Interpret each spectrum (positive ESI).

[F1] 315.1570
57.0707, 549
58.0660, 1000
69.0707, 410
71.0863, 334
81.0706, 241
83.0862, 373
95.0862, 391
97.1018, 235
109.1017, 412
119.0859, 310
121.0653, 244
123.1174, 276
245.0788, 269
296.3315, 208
Tentative composition C17H24NaO4+. RT 34.6 min.
Peak assignments: 245.0788: C12H14NaO4+ | 123.1174: C9H15+ | 121.0653: C8H9O+ | 119.0859: C9H11+ | 109.1017: C8H13+ | 97.1018: C7H13+ | 95.0862: C7H11+ | 83.0862: C6H11+ | 81.0706: C6H9+ | 71.0863: C5H11+ | 69.0707: C5H9+ | 57.0707: C4H9+

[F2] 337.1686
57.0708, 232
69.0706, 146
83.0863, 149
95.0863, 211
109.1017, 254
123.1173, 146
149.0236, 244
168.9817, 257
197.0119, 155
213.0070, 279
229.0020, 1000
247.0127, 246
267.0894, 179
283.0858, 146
Fragments with one fitting formula: 123.1173 C9H15+, 109.1017 C8H13+, 95.0863 C7H11+, 83.0863 C6H11+, 69.0706 C5H9+, 57.0708 C4H9+. Formula: undetermined. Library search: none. RT 34.6 min.

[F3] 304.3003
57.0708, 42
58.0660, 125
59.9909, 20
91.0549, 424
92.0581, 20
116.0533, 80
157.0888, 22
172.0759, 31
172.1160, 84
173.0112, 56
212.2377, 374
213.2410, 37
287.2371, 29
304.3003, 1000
[M]+ of C21H38N; probably Benzododecinium, CCCCCCCCCCCC[N+](C)(C)Cc1ccccc1 or a near isomer. Likely class: Benzene and substituted derivatives. RT 34.6 min.
Peak assignments: 304.3003: C21H38N+ (precursor) | 212.2377: C14H30N+ | 91.0549: C7H7+ | 58.0660: C3H8N+ | 57.0708: C4H9+
Ranked candidates for C21H38N [M]+: 0.89 Benzododecinium, CCCCCCCCCCCC[N+](C)(C)Cc1ccccc1 | 0.11 something else

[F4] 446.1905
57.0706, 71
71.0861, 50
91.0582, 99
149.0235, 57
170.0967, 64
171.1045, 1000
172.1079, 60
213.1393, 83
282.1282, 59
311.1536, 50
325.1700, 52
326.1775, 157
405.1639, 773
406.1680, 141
Tentative composition C26H28N3O2S+. Another ion of the same compound would help confirm this. RT 34.6 min.
Peak assignments: 405.1639: C24H25N2O2S+ | 213.1393: C14H17N2+ | 91.0582: C4H11S+ | 71.0861: C5H11+ | 57.0706: C4H9+

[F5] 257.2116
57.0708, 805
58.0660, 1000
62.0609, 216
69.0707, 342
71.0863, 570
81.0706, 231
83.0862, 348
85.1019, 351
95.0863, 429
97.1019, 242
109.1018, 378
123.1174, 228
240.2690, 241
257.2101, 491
Ion formula C15H29O3+; adduct and structure open. Likely class: Glycerolipids. RT 34.6 min.
Peak assignments: 257.2101: C15H29O3+ (precursor) | 123.1174: C9H15+ | 109.1018: C8H13+ | 97.1019: C7H13+ | 95.0863: C7H11+ | 85.1019: C6H13+ | 83.0862: C6H11+ | 81.0706: C6H9+ | 71.0863: C5H11+ | 69.0707: C5H9+ | 57.0708: C4H9+

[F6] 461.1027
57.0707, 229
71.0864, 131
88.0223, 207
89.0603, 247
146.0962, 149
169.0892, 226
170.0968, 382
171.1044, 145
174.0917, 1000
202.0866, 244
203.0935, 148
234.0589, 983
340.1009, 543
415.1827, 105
Fragments with one fitting formula: 89.0603 C4H9O2+, 71.0864 C5H11+, 57.0707 C4H9+. Formula: undetermined. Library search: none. RT 34.6 min.

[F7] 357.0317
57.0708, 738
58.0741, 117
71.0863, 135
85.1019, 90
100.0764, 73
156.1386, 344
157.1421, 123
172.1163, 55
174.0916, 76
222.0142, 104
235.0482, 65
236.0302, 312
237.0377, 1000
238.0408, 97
Fragments with one fitting formula: 100.0764 C5H10NO+, 85.1019 C6H13+, 71.0863 C5H11+, 57.0708 C4H9+. Formula: undetermined. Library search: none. RT 34.6 min.

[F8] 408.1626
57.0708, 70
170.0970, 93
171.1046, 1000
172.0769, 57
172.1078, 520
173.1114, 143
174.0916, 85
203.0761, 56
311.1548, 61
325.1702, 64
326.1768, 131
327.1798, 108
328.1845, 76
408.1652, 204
Fragments with one fitting formula: 57.0708 C4H9+. Formula: undetermined. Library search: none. RT 34.6 min.

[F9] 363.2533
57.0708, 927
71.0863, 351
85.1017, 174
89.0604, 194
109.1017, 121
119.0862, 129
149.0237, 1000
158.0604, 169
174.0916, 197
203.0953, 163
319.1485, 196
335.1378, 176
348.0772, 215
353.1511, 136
Tentatively Diheptyl phthalate, CCCCCCCOC(=O)c1ccccc1C(=O)OCCCCCCC or a related isomer (C22H34O4, [M+H]+). Likely class: Benzene and substituted derivatives. RT 34.6 min.
Peak assignments: 149.0237: C8H5O3+ | 119.0862: C9H11+ | 109.1017: C8H13+ | 85.1017: C6H13+ | 71.0863: C5H11+ | 57.0708: C4H9+

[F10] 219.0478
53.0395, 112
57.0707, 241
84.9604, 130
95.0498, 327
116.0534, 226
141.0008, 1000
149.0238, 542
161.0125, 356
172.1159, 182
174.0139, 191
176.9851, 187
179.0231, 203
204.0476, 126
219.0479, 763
Tentatively Diphenylsulfone, O=S(=O)(c1ccccc1)c1ccccc1 or a related isomer (C12H10O2S, [M+H]+). RT 34.6 min.

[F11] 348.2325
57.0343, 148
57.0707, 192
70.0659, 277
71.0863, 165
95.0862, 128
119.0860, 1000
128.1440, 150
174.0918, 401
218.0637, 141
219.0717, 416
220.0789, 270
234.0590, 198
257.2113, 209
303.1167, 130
Fragments with one fitting formula: 128.1440 C8H18N+, 119.0860 C9H11+, 95.0862 C7H11+, 71.0863 C5H11+, 70.0659 C4H8N+, 57.0707 C4H9+, 57.0343 C3H5O+. Formula: undetermined. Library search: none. RT 34.6 min.

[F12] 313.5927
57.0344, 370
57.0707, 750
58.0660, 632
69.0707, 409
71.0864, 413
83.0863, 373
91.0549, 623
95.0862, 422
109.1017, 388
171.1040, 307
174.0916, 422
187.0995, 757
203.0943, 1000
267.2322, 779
Fragments with one fitting formula: 109.1017 C8H13+, 95.0862 C7H11+, 91.0549 C7H7+, 83.0863 C6H11+, 71.0864 C5H11+, 69.0707 C5H9+, 58.0660 C3H8N+, 57.0707 C4H9+, 57.0344 C3H5O+. Formula: undetermined. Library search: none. RT 34.6 min.

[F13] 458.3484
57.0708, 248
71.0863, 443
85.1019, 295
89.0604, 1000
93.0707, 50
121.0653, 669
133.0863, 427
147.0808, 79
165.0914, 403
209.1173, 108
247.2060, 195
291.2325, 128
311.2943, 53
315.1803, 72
Tentatively CCCCCCCCCc1ccc(OCCOCCOCCOCCOCCO)cc1 or a related isomer (C25H44O6, [M+NH4]+). Likely class: Benzene and substituted derivatives. RT 34.6 min.
Peak assignments: 247.2060: C17H27O+ | 209.1173: C12H17O3+ | 165.0914: C10H13O2+ | 147.0808: C10H11O+ | 121.0653: C8H9O+ | 93.0707: C7H9+ | 85.1019: C6H13+ | 71.0863: C5H11+ | 57.0708: C4H9+
Ranked candidates for C25H44O6 [M+NH4]+: 0.09 CCCCCCCCCc1ccc(OCCOCCOCCOCCOCCO)cc1 | 0.09 CCCCCCC(C)(C)c1ccc(OCCOCCOCCOCCOCCO)cc1 | 0.82 something else

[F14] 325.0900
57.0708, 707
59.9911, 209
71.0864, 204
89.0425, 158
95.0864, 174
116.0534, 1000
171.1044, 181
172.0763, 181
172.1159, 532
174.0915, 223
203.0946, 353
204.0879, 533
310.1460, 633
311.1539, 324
Fragments with one fitting formula: 95.0864 C7H11+, 71.0864 C5H11+, 57.0708 C4H9+. Formula: undetermined. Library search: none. RT 34.6 min.

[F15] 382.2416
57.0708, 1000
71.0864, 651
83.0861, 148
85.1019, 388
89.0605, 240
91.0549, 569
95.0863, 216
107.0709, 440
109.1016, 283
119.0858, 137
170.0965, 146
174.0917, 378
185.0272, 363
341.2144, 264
Tentative composition C21H36NO3S+. RT 34.6 min.
Peak assignments: 185.0272: C8H9O3S+ | 119.0858: C9H11+ | 109.1016: C8H13+ | 107.0709: C4H11O3+ | 95.0863: C7H11+ | 91.0549: C7H7+ | 85.1019: C6H13+ | 83.0861: C6H11+ | 71.0864: C5H11+ | 57.0708: C4H9+

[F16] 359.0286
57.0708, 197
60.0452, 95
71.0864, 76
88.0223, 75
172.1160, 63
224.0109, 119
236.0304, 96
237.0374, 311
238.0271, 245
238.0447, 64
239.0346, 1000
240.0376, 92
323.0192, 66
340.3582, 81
Fragments with one fitting formula: 71.0864 C5H11+, 60.0452 C2H6NO+, 57.0708 C4H9+. Formula: undetermined. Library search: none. RT 34.7 min.

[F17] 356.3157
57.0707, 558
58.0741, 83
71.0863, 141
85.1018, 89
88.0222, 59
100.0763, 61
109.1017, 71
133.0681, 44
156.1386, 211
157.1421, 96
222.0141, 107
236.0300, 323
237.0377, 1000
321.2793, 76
Tentative composition C21H42NO3+. Much of the strong signal is not assigned to this ion. RT 34.7 min.

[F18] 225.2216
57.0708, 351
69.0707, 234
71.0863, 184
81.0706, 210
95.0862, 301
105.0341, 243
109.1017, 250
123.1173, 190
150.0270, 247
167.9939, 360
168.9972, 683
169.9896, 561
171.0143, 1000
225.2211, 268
C15H29O+; most likely C15H28O as [M+H]+. No structure assigned. RT 34.7 min.

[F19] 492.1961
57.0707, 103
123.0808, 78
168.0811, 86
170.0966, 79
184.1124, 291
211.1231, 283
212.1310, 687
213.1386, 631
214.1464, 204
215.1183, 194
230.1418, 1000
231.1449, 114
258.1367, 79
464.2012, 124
Fragments with one fitting formula: 123.0808 C8H11O+, 57.0707 C4H9+. Formula: undetermined. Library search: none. RT 34.7 min.

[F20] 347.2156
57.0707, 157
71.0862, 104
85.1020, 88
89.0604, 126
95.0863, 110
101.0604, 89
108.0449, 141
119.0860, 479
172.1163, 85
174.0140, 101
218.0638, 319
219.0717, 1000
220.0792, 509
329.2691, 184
Fragments with one fitting formula: 119.0860 C9H11+, 108.0449 C6H6NO+, 101.0604 C5H9O2+, 95.0863 C7H11+, 89.0604 C4H9O2+, 85.1020 C6H13+, 71.0862 C5H11+, 57.0707 C4H9+. Formula: undetermined. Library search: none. RT 34.7 min.

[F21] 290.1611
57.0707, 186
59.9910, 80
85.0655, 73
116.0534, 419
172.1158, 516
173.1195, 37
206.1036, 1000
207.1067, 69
C14H28NOS2+; most likely C14H27NOS2 as [M+H]+. No structure assigned. RT 34.7 min.
Peak assignments: 206.1036: C9H20NS2+ | 172.1158: C9H18NS+ | 116.0534: C5H10NS+ | 85.0655: C5H9O+ | 59.9910: CH2NS+ | 57.0707: C4H9+

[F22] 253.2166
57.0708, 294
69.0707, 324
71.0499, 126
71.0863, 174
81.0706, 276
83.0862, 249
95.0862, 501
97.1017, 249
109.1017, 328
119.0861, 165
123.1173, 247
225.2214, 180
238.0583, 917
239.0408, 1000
Ion formula C16H29O2+; adduct and structure open. RT 34.7 min.
Peak assignments: 123.1173: C9H15+ | 119.0861: C9H11+ | 109.1017: C8H13+ | 97.1017: C7H13+ | 95.0862: C7H11+ | 83.0862: C6H11+ | 81.0706: C6H9+ | 71.0863: C5H11+ | 71.0499: C4H7O+ | 69.0707: C5H9+ | 57.0708: C4H9+

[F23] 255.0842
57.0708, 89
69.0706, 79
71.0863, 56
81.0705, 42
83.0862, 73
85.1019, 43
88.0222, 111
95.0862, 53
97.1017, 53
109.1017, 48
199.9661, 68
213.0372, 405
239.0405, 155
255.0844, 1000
Mass differences fit C3H6 to 213.0372. Fragments with one fitting formula: 97.1017 C7H13+, 95.0862 C7H11+, 85.1019 C6H13+, 83.0862 C6H11+, 81.0705 C6H9+, 71.0863 C5H11+, 69.0706 C5H9+, 57.0708 C4H9+. Formula: undetermined. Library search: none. RT 34.7 min.

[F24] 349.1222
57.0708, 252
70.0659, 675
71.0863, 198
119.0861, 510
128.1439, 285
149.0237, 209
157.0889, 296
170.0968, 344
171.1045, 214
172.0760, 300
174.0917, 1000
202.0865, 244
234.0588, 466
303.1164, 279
[M+H]+ of C17H20N2O4S; best candidate, uncertain: CN(C)c1cccc2c(S(=O)(=O)N3CCCC3C(=O)O)cccc12. Likely class: Naphthalenes. RT 34.7 min.
Peak assignments: 303.1164: C16H19N2O2S+ | 234.0588: C12H12NO2S+ | 202.0865: C12H12NO2+ | 172.0760: C11H10NO+ | 157.0889: C11H11N+• | 149.0237: C8H5O3+ | 119.0861: C9H11+ | 71.0863: C5H11+ | 70.0659: C4H8N+ | 57.0708: C4H9+
Ranked candidates for C17H20N2O4S [M+H]+: 0.55 CN(C)c1cccc2c(S(=O)(=O)N3CCCC3C(=O)O)cccc12 | 0.45 something else

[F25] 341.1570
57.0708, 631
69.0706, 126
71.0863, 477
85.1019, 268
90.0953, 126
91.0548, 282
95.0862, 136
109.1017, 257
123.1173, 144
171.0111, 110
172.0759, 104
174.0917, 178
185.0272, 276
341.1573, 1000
Fragments with one fitting formula: 123.1173 C9H15+, 109.1017 C8H13+, 95.0862 C7H11+, 91.0548 C7H7+, 85.1019 C6H13+, 71.0863 C5H11+, 69.0706 C5H9+, 57.0708 C4H9+. Candidate ion formulas, none certain: C12H25N2O9+ 0.16. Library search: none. RT 34.7 min.

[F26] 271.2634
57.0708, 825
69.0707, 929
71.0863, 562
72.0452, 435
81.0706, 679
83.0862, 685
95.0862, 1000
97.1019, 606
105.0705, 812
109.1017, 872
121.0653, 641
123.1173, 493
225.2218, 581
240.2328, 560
Mass differences fit C2H6O to 225.2218. Fragments with one fitting formula: 97.1019 C7H13+, 83.0862 C6H11+, 71.0863 C5H11+, 69.0707 C5H9+, 57.0708 C4H9+. Formula: undetermined. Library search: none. RT 34.7 min.

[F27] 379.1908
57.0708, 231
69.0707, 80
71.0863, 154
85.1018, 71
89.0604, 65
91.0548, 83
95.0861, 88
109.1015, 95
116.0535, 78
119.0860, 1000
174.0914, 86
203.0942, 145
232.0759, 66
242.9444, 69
Tentative composition C24H27O4+. RT 34.7 min.
Peak assignments: 119.0860: C9H11+ | 109.1015: C8H13+ | 95.0861: C7H11+ | 91.0548: C7H7+ | 85.1018: C6H13+ | 71.0863: C5H11+ | 69.0707: C5H9+ | 57.0708: C4H9+

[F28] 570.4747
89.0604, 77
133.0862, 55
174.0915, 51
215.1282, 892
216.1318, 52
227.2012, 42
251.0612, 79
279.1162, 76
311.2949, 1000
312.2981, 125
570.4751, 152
Candidate ion formulas, none certain: C33H64NO6+ 0.66. Assuming C33H64NO6+: fragment formulas: 311.2949 C20H39O2+, 227.2012 C14H27O2+, 215.1282 C11H19O4+. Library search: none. RT 34.7 min.

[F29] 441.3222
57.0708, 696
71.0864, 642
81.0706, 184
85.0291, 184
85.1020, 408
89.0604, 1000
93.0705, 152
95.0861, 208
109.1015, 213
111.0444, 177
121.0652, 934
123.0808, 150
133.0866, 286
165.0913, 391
Tentatively CCCCCCCCCc1ccc(OCCOCCOCCOCCOCCO)cc1 or a related isomer (C25H44O6, [M+H]+). RT 34.7 min.
Peak assignments: 165.0913: C10H13O2+ | 123.0808: C8H11O+ | 121.0652: C8H9O+ | 111.0444: C6H7O2+ | 109.1015: C8H13+ | 95.0861: C7H11+ | 93.0705: C7H9+ | 85.1020: C6H13+ | 85.0291: C4H5O2+ | 81.0706: C6H9+ | 71.0864: C5H11+ | 57.0708: C4H9+
Ranked candidates for C25H44O6 [M+H]+: 0.23 CCCCCCCCCc1ccc(OCCOCCOCCOCCOCCO)cc1 | 0.77 something else

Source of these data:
Source given for the study: environmental samples
Material: fracking fluid
Method: amino acid targeted analysis
Study: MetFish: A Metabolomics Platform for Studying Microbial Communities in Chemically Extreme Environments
